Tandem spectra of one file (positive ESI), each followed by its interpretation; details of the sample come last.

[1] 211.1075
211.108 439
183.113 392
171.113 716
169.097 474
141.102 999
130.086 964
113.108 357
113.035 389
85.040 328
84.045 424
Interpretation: Best ion formula, uncertain: C10H15N2O3+. Likely class: Carboxylic acids and derivatives. Observed at 57 s.
Annotated peaks: 84.045 = C4H6NO+ | 85.040 = C3H5N2O+ | 113.035 = C4H5N2O2+ | 113.108 = C6H13N2+ | 130.086 = C6H12NO2+ | 141.102 = C7H13N2O+ | 169.097 = C8H13N2O2+ | 183.113 = C9H15N2O2+ | 211.108 = C10H15N2O3+ precursor

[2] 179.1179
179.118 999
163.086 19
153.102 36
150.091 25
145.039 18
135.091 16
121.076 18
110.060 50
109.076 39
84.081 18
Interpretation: Best ion formula, uncertain: C10H15N2O+. Observed at 58 s.
Annotated peaks: 84.081 = C5H10N+ | 109.076 = C6H9N2+ | 110.060 = C6H8NO+ | 121.076 = C7H9N2+ | 135.091 = C8H11N2+ | 150.091 = C9H12NO+ | 153.102 = C8H13N2O+ | 163.086 = C9H11N2O+ | 179.118 = C10H15N2O+ precursor

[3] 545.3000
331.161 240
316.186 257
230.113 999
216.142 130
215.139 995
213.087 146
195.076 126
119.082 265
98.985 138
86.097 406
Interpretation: Fragments with one fitting formula: 119.082 C4H11N2O2+, 86.097 C5H12N+. Possible markers: 86.097 (leucine or isoleucine immonium). Candidate ion formulas, none certain: C25H45N4O7S+, score 0.34. Observed at 58 s.

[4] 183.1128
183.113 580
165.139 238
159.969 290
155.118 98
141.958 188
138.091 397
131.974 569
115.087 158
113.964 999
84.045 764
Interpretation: Best ion formula, uncertain: C9H15N2O2+. Possibly formed in the source. Much of the strong signal is not assigned to this ion. Observed at 61 s.

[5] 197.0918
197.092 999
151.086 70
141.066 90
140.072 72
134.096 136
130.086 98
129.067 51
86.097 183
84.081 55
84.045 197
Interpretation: The ion is C9H13N2O3+. Observed at 62 s.

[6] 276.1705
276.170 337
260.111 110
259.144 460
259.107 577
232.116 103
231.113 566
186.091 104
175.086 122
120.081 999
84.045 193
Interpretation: Best ion formula, uncertain: C15H22N3O2+. Observed at 64 s.
Annotated peaks: 84.045 = C4H6NO+ | 120.081 = C8H10N+ | 175.086 = C10H11N2O+ | 186.091 = C12H12NO+ | 231.113 = C13H15N2O2+ | 259.144 = C15H19N2O2+ | 276.170 = C15H22N3O2+ precursor

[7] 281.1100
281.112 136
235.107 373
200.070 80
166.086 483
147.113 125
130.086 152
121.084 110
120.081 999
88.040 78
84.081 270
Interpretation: Tentatively Asp-Phe, NC(CC(=O)O)C(=O)NC(Cc1ccccc1)C(=O)O or a related isomer (C13H16N2O5, [M+H]+). Observed at 65 s.
Annotated peaks: 84.081 = C5H10N+ | 88.040 = C3H6NO2+ | 120.081 = C8H10N+ | 130.086 = C6H12NO2+ | 166.086 = C9H12NO2+ | 200.070 = C12H10NO2+ | 235.107 = C12H15N2O3+ | 281.112 = C13H17N2O5+ precursor

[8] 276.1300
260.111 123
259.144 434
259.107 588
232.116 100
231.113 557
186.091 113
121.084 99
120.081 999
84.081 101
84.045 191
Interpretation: Fragments with one fitting formula: 120.081 C8H10N+. Possible markers: 120.081 (phenylalanine immonium). Observed at 68 s.

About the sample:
Sample origin: Rothia sp.
Instrument: Q-Exactive
Preparation in this study: Methanol extracts of Rothia isolates analysed by non-targeted LC-MS/MS on a Q-Exactive.
Strain: isolate 32
Extract: methanol
Data set: Rothia Isolates
Repository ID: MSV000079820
